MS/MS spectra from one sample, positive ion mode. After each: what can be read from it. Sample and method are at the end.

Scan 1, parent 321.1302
123.0798 (1) (C8H11O+)
149.0598 (1) (C9H9O2+)
151.0744 (1) (C9H11O2+)
191.0695 (1) (C11H11O3+)
191.1053 (1) (C12H15O2+)
205.0833 (1) (C10H14NaO3+)
215.1061 (1) (C14H15O2+)
229.1217 (1) (C15H17O2+ (H5NaO4 lost))
243.1010 (1) (C15H15O3+ (H7NaO3 lost))
257.1164 (1)
259.1300 (1) (C14H20NaO3+ (CH2O3 lost))
261.1109 (1) (C15H17O4+ (H5NaO2 lost))
263.1253 (1) (C13H20NaO4+ (C2H2O2 lost))
275.1259 (2)
275.1631 (1)
277.1410 (2) (C14H22NaO4+ (CO2 lost))
285.1467 (1)
289.1027 (1) (C14H18NaO5+ (CH4O lost))
303.0856 (1)
303.1202 (4) (C15H20NaO5+ (H2O lost))
303.1576 (3)
321.1299 (100) (precursor)
Which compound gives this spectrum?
C15H22NaO6+; most likely C15H22O6 as [M+Na]+. No structure assigned. Confidence 0.76. Elutes at 262 s.

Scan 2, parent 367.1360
193.0825 (2) (C9H14NaO3+)
195.0614 (2) (C8H12NaO4+)
197.0415 (2) (C7H10NaO5+)
209.0773 (2) (C9H14NaO4+)
211.0573 (2) (C8H12NaO5+)
223.0929 (2) (C10H16NaO4+)
225.0729 (3) (C9H14NaO5+)
235.0918 (1)
237.0718 (2) (C10H14NaO5+)
249.1096 (2) (C12H18NaO4+)
251.0886 (2) (C11H16NaO5+)
263.1254 (4) (C13H20NaO4+)
277.1396 (2) (C14H22NaO4+ (C2H2O4 lost))
305.1328 (1)
305.1705 (1)
307.1145 (9) (C14H20NaO6+ (C2H4O2 lost))
321.1295 (4) (C15H22NaO6+ (CH2O2 lost))
323.1444 (3) (C15H24NaO6+ (CO2 lost))
335.1070 (3)
349.1230 (5)
349.1600 (4)
367.1335 (100) (precursor)
What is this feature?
C16H24NaO8+; most likely C16H24O8 as [M+Na]+. No structure assigned. Confidence 0.86. Elutes at 263 s.

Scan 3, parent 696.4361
73.0646 (1)
87.0436 (16) (C4H7O2+)
89.0592 (100) (C4H9O2+ (piece *CCOCCO))
107.0698 (8) (C4H11O3+ (piece *OCCOCCO))
117.0904 (2)
130.0854 (2)
131.0698 (6) (C6H11O3+)
133.0854 (91) (C6H13O3+ (piece *CCOCCOCCO))
149.1167 (1)
151.0959 (2)
175.0958 (3)
177.1115 (18) (C8H17O4+ (piece *CCOCCOCCOCCO))
221.1389 (1)
Best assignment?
[M+NH4]+ of C30H62O16, probably HO-PEG15-OH, OCCOCCOCCOCCOCCOCCOCCOCCOCCOCCOCCOCCOCCOCCOCCO. Confidence 0.89. Elutes at 264 s.
Structure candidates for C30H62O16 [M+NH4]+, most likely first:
- 0.89 HO-PEG15-OH, OCCOCCOCCOCCOCCOCCOCCOCCOCCOCCOCCOCCOCCOCCOCCO
- 0.11 none of these

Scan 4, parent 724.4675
59.0642 (2)
87.0436 (14) (C4H7O2+)
89.0592 (100) (C4H9O2+)
100.9100 (2)
105.0213 (2)
107.0694 (8) (C4H11O3+)
128.1161 (2)
130.8398 (2)
131.0691 (5) (C6H11O3+)
133.0854 (94) (C6H13O3+)
151.0950 (4)
177.1116 (18) (C8H17O4+)
308.0004 (2)
308.9309 (2)
329.2652 (2)
431.3959 (2)
455.9857 (2)
703.4129 (2)
Best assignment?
Best ion formula, uncertain: C32H70NO16+. Confidence 0.59. Elutes at 265 s.
Structure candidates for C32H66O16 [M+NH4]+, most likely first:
- 0.11 OCCOCCOCCOCCOCCOCCOCCOCCCCOCCOCCOCCOCCOCCOCCOCCO (in silico)
- 0.04 CCOCCOCCOCCOCCOCCOCCOCCOCCOCCOCCOCCOCCOCCOCCOCCO
- 0.85 none of these

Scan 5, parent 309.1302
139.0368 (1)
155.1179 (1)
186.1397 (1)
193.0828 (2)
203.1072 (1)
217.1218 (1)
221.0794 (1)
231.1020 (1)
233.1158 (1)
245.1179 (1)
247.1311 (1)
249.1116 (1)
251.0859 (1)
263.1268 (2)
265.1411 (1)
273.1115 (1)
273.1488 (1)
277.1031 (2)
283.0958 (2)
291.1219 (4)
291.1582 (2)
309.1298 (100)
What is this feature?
The ion is C14H22NaO6+. This scan alone may not settle the call. Elutes at 265 s.

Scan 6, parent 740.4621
73.0645 (2)
87.0436 (17) (C4H7O2+)
89.0593 (100) (C4H9O2+ (piece *CCOCCO))
107.0698 (8) (C4H11O3+ (piece *OCCOCCO))
117.0903 (3)
130.0861 (2)
131.0699 (7) (C6H11O3+)
133.0855 (94) (C6H13O3+ (piece *CCOCCOCCO))
151.0962 (2)
175.0959 (4)
177.1116 (18) (C8H17O4+ (piece *CCOCCOCCOCCO))
221.1382 (1)
Which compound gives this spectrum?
[M+NH4]+ of C32H66O17, probably HO-PEG16-OH, OCCOCCOCCOCCOCCOCCOCCOCCOCCOCCOCCOCCOCCOCCOCCOCCO. Confidence 0.84. Elutes at 271 s.
Structure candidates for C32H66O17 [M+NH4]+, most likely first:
- 0.84 HO-PEG16-OH, OCCOCCOCCOCCOCCOCCOCCOCCOCCOCCOCCOCCOCCOCCOCCOCCO
- 0.16 none of these

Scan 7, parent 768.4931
60.9682 (3)
78.1006 (3)
87.0436 (20) (C4H7O2+)
89.0593 (100) (C4H9O2+)
103.8764 (3)
107.0694 (10) (C4H11O3+)
123.9172 (3)
131.0697 (7) (C6H11O3+)
133.0855 (86) (C6H13O3+)
139.0550 (3)
175.0948 (7)
177.1115 (24) (C8H17O4+)
177.2215 (3)
254.2281 (3)
271.1950 (3)
274.9282 (3)
339.1015 (3)
434.7784 (3)
482.2036 (3)
526.1167 (4)
573.2500 (3)
634.9357 (3)
What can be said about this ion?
C34H74NO17+; most likely C34H70O17 as [M+NH4]+. No structure assigned. Confidence 0.88. Elutes at 272 s.
Structure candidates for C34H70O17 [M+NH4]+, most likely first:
- 0.07 CCC(CO)(COCCOCCOCCOCCOCCOCCOCCO)COCCOCCOCCOCCOCCOCCOCCO (in silico)
- 0.04 CCC(COCCOCCOCCOCCO)(COCCOCCOCCOCCOCCO)COCCOCCOCCOCCOCCO (in silico)
- 0.89 none of these

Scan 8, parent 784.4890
82.8807 (2)
87.0437 (24) (C4H7O2+)
89.0593 (100) (C4H9O2+ (piece *CCOCCO))
107.0702 (8) (C4H11O3+ (piece *OCCOCCO))
117.0908 (2)
118.1140 (2)
129.0702 (2)
131.0703 (6) (C6H11O3+)
133.0854 (92) (C6H13O3+ (piece *CCOCCOCCO))
169.0416 (2)
177.1115 (14) (C8H17O4+ (piece *CCOCCOCCOCCO))
186.1594 (2)
249.2647 (2)
285.0377 (2)
296.2748 (2)
310.7594 (2)
313.8036 (2)
365.7629 (2)
366.2782 (2)
380.8717 (2)
540.1461 (2)
690.7391 (2)
Annotation?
[M+NH4]+ of C34H70O18, probably HO-PEG17-OH, OCCOCCOCCOCCOCCOCCOCCOCCOCCOCCOCCOCCOCCOCCOCCOCCOCCO. Confidence 0.87. Elutes at 279 s.
Structure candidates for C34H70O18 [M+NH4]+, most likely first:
- 0.87 HO-PEG17-OH, OCCOCCOCCOCCOCCOCCOCCOCCOCCOCCOCCOCCOCCOCCOCCOCCOCCO
- 0.13 none of these

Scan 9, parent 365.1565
95.0488 (1) (C6H7O+)
139.0742 (1) (C8H11O2+)
207.0628 (1) (C9H12NaO4+)
221.0787 (1)
261.1088 (1) (C13H18NaO4+)
277.1408 (1) (C14H22NaO4+ (C3H4O3 lost))
287.1287 (1)
289.1043 (1) (C14H18NaO5+ (C3H8O2 lost))
303.1568 (1) (C16H24NaO4+ (CH2O3 lost))
305.0995 (1) (C14H18NaO6+ (C3H8O lost))
305.1356 (2) (C15H22NaO5+ (C2H4O2 lost))
307.1143 (1) (C14H20NaO6+ (C3H6O lost))
319.1156 (1)
319.1521 (2)
321.1302 (3) (C15H22NaO6+ (C2H4O lost))
321.1662 (2) (C16H26NaO5+ (CO2 lost))
329.1382 (1)
333.0918 (1)
333.1306 (2) (C16H22NaO6+ (CH4O lost))
347.1461 (5) (C17H24NaO6+ (H2O lost))
347.1839 (1)
365.1567 (100) (precursor)
Best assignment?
C17H26NaO7+; most likely C17H26O7 as [M+Na]+. No structure assigned. Confidence 0.70. Elutes at 281 s.

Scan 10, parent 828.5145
50.9781 (2)
61.9650 (2)
87.0435 (24) (C4H7O2+)
89.0592 (100) (C4H9O2+)
91.0254 (3)
107.0698 (5) (C4H11O3+)
125.8810 (4)
130.8450 (2)
131.0698 (8) (C6H11O3+)
133.0855 (96) (C6H13O3+)
175.0956 (3)
177.1113 (12) (C8H17O4+)
196.9667 (2)
216.0350 (3)
295.3289 (3)
357.3775 (2)
459.0984 (2)
624.4952 (3)
673.3162 (3)
797.1984 (3)
What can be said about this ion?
Tentatively OCCOCCOCCOCCOCCOCCOCCOCCOCCOCCOCCOCCOCCOCCOCCOCCOCCOCCO (C36H74O19, [M+NH4]+). Likely class: Organooxygen compounds. Confidence 0.69. Elutes at 284 s.
Structure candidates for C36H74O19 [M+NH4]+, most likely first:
- 0.69 OCCOCCOCCOCCOCCOCCOCCOCCOCCOCCOCCOCCOCCOCCOCCOCCOCCOCCO
- 0.31 none of these

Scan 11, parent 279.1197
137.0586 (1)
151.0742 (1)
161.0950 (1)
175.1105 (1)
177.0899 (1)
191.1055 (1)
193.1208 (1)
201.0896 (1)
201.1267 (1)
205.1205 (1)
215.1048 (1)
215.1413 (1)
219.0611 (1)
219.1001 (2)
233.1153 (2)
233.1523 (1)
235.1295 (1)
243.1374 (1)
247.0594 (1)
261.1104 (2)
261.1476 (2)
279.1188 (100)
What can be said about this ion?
The ion is C13H20NaO5+. This ion alone may not settle the call. Elutes at 286 s.

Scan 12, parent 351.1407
165.0531 (1) (C9H9O3+)
179.0683 (1)
193.0844 (1) (C11H13O3+)
195.0631 (1)
209.0782 (2) (C9H14NaO4+)
221.0789 (1)
233.1155 (1) (C14H17O3+)
235.0935 (2) (C11H16NaO4+)
247.1316 (1) (C15H19O3+)
251.0894 (1)
263.1254 (1) (C13H20NaO4+ (C3H4O3 lost))
277.1047 (1) (C13H18NaO5+ (C3H6O2 lost))
289.1414 (1)
291.1198 (5) (C14H20NaO5+ (C2H4O2 lost))
293.1360 (1) (C14H22NaO5+ (C2H2O2 lost))
305.1331 (2)
307.1483 (2)
315.1600 (1)
319.1126 (2)
333.1317 (3)
333.1685 (2)
351.1412 (100) (precursor)
What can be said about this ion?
C16H24NaO7+; most likely C16H24O7 as [M+Na]+. No structure assigned. Confidence 0.79. Elutes at 289 s.

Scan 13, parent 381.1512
193.0824 (3) (C9H14NaO3+)
194.1151 (4)
195.0612 (3) (C8H12NaO4+)
209.0779 (4) (C9H14NaO4+)
211.0571 (5) (C8H12NaO5+)
223.0934 (3) (C10H16NaO4+)
225.0721 (3) (C9H14NaO5+)
239.0871 (3)
249.1081 (3) (C12H18NaO4+)
263.1245 (4) (C13H20NaO4+)
265.1030 (3) (C12H18NaO5+)
277.1024 (3)
277.1399 (5) (C14H22NaO4+)
319.1495 (3) (C16H24NaO5+ (CH2O3 lost))
319.1852 (2)
321.1282 (7)
335.1462 (2) (C16H24NaO6+ (CH2O2 lost))
337.1576 (4)
349.1237 (5) (C16H22NaO7+ (CH4O lost))
363.1383 (7)
363.1770 (5)
381.1489 (100) (precursor)
What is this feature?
C17H26NaO8+; most likely C17H26O8 as [M+Na]+. No structure assigned. Confidence 0.79. Elutes at 291 s.

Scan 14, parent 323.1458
153.0519 (2) (C6H10NaO3+)
167.0681 (1) (C7H12NaO3+)
179.0682 (1) (C8H12NaO3+)
181.0845 (1) (C10H13O3+)
193.0828 (1) (C9H14NaO3+)
195.0622 (1) (C8H12NaO4+)
207.0988 (1) (C10H16NaO3+)
219.0984 (1) (C11H16NaO3+)
223.0573 (1) (C9H12NaO5+)
241.1203 (1)
259.1323 (1)
261.1458 (1) (C14H22NaO3+ (CH2O3 lost))
263.0881 (1) (C12H16NaO5+ (C3H8O lost))
263.1272 (2) (C15H19O4+ (H5NaO2 lost))
277.1419 (1)
279.1180 (1)
287.1256 (1)
287.1628 (1)
291.1206 (1)
305.1350 (3) (C15H22NaO5+ (H2O lost))
305.1722 (1)
323.1454 (100) (precursor)
Annotation?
C15H24NaO6+; most likely C15H24O6 as [M+Na]+. No structure assigned. This scan alone may not settle the call. Confidence 0.85. Elutes at 292 s.

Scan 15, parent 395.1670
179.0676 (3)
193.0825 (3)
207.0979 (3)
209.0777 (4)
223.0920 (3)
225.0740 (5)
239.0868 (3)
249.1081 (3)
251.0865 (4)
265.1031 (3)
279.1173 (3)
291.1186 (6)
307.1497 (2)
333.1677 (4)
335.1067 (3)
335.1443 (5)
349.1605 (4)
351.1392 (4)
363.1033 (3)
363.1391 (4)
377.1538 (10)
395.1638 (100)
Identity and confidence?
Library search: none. No formula scored well. Precursor loses CH2O2 to 349.1605, C6H10O4 to 249.1081. Elutes at 293 s.

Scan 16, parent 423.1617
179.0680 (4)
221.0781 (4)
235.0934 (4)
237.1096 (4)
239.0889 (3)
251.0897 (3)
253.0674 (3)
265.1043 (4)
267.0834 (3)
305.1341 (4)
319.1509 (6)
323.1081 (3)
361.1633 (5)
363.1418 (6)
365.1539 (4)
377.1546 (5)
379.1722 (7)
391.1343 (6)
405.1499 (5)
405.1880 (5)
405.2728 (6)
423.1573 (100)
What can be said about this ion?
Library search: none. No formula scored well. Precursor loses H2O to 405.1499, CH4O to 391.1343, CO2 to 379.1722. Elutes at 295 s.

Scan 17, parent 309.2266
57.0341 (7) (C3H5O+)
59.0466 (20)
59.0496 (100) (C3H7O+)
115.0749 (5) (C6H11O2+)
117.0905 (89) (C6H13O2+)
175.1323 (10) (C9H19O3+)
191.1046 (7)
193.0835 (10)
197.0409 (7)
211.0567 (6)
221.1155 (5)
225.0727 (6)
231.1367 (6)
245.1168 (7)
249.1096 (26)
263.1249 (14)
265.1406 (7)
273.1116 (8)
273.1479 (6)
277.1035 (14)
291.1231 (15)
291.1559 (14)
What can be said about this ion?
[M+H]+ of C15H32O6; probably PPG (5), CC(O)COC(C)COC(C)COC(C)COC(C)CO or a near isomer. This scan alone may not settle the call. Confidence 0.70. Elutes at 298 s.
Structure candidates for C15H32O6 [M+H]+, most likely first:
- 0.38 PPG (5), CC(O)COC(C)COC(C)COC(C)COC(C)CO
- 0.08 CC(O)COC(C)COCC(C)OCC(C)OCC(C)O
- 0.03 2-[2,2-bis(1-hydroxypropan-2-yloxymethyl)butoxy]propan-1-ol, CCC(COC(C)CO)(COC(C)CO)COC(C)CO
- 0.51 none of these

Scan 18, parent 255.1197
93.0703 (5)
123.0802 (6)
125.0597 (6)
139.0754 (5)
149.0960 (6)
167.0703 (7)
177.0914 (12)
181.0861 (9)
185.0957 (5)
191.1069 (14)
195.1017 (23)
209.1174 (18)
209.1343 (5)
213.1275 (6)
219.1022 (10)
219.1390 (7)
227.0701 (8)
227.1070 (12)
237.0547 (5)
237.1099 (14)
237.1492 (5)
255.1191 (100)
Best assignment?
Best ion formula, uncertain: C11H20NaO5+. Elutes at 299 s.

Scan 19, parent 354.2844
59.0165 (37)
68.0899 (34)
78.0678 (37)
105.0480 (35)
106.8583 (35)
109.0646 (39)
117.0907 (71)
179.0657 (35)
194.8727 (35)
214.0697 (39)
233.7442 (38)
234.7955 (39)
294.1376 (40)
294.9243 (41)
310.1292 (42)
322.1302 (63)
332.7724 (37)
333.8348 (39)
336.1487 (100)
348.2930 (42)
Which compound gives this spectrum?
The ion is C17H40NO6+. This scan alone may not settle the call. Elutes at 300 s.

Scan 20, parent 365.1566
179.0700 (1) (C10H11O3+)
195.0630 (1) (C8H12NaO4+)
223.0941 (1) (C10H16NaO4+)
225.0734 (1) (C9H14NaO5+)
235.0952 (1) (C13H15O4+)
247.0958 (1) (C14H15O4+)
247.1305 (1) (C13H20NaO3+)
249.1105 (1) (C14H17O4+)
261.1098 (1) (C13H18NaO4+)
261.1463 (1)
277.1418 (1) (C16H21O4+ (CH5NaO3 lost))
303.1566 (1) (C16H24NaO4+ (CH2O3 lost))
305.1009 (1)
305.1365 (4) (C17H21O5+ (H5NaO2 lost))
319.1523 (5)
321.1308 (2) (C15H22NaO6+ (C2H4O lost))
321.1661 (2) (C16H26NaO5+ (CO2 lost))
329.1356 (1)
333.1312 (2)
347.1459 (4) (C17H24NaO6+ (H2O lost))
347.1839 (2)
365.1566 (100) (precursor)
Identity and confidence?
C17H26NaO7+; most likely C17H26O7 as [M+Na]+. No structure assigned. Confidence 0.79. Elutes at 301 s.

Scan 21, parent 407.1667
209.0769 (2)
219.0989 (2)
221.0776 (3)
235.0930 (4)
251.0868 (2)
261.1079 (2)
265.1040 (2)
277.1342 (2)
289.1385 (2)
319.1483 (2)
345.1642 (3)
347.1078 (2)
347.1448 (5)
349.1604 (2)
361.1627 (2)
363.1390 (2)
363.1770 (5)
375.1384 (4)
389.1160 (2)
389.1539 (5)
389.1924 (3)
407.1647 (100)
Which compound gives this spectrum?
C19H28NaO8+; most likely C19H28O8 as [M+Na]+. No structure assigned. Elutes at 309 s.

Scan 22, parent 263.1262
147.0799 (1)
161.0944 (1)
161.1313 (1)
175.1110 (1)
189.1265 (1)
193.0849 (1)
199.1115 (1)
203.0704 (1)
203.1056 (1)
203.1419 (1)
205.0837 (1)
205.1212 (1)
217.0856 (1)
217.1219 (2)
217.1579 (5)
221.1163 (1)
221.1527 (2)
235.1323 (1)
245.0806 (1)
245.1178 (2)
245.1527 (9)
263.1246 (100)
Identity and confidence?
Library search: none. No formula scored well. Precursor loses C2H4O2 to 203.1056. Fragments with one fitting formula: 161.1313 C12H17+. Elutes at 310 s.

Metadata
Source given for the study: environmental samples
MS platform: LTQ Orbitrap Elite
This injection: material: sea spray aerosol on filter
Dataset: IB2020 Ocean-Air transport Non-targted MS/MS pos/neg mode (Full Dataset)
